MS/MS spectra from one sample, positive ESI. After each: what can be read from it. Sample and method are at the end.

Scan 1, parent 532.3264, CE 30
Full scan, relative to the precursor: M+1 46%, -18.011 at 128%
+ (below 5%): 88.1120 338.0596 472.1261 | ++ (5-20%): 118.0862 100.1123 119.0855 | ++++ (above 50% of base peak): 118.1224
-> Ion formula probably C30H46NO7+. Another ion of the same compound would help confirm this. Estimated probability 0.51. RT = 1.3 min.
Peak assignments: 88.1120 = C5H14N+ | 100.1123 = C6H14N+ | 118.0862 = C5H12NO2+ | 118.1224 = C6H16NO+ | 119.0855 = C9H11+

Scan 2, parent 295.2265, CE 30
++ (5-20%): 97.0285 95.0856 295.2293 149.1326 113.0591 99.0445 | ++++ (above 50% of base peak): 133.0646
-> Ion C18H31O3+, likely [M+H]+ of C18H30O3; structure open. Estimated probability 0.81. The spectrum may be mixed. RT = 1.3 min.
Peak assignments: 95.0856 = C7H11+ | 97.0285 = C5H5O2+ | 99.0445 = C5H7O2+ | 113.0591 = C6H9O2+ | 133.0646 = C9H9O+ | 149.1326 = C11H17+ | 295.2293 = C18H31O3+ (precursor)

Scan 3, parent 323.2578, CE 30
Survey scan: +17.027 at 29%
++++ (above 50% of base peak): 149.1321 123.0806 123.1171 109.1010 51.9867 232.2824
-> Ion formula probably C20H35O3+. Estimated probability 0.86. RT = 1.3 min.
Structure candidates for C20H34O3 [M+H]+, most likely first: Cyclooctatin, CC(C)C1CCC2(C)CC3C(CO)CC(O)C3C(C)(O)CC=C12 43% | CC(C)CCCC(C)CCC1C(C)CCCC12CC(=O)OC2=O 4% | not listed 53%
Peak assignments: 109.1010 = C8H13+ | 123.0806 = C8H11O+ | 123.1171 = C9H15+ | 149.1321 = C11H17+

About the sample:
Organism or sample type: Caenorhabditis elegans
Acquired on: Thermo Orbitrap ID-X Tribrid
This injection: medium: NGM plates with OP50, 51 mM NaCl; time: day 1 adult; material: whole worms (day 1 adults); genotype: wild type; method: positive mode lipidomics, C18; chromatography: Reversed phase; Thermo Accucore Vanquish C18+ UHPLC (100 x 2.1mm, 1.5um)
Project: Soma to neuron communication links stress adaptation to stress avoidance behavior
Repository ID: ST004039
